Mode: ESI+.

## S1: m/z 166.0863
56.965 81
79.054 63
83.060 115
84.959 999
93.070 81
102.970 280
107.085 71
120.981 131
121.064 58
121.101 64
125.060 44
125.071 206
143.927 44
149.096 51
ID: Tentative composition C9H12NO2+. Some main peaks are unassigned, so the spectrum may be mixed. Retention 14 s.

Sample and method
MS platform: Orbitrap Fusion Lumos
Study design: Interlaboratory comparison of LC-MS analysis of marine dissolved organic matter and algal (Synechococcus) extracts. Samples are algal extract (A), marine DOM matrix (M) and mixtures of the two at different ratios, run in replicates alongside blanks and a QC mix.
Run details: material: algal extract; method: positive mode, MS2, Orbitrap Fusion Lumos
Project: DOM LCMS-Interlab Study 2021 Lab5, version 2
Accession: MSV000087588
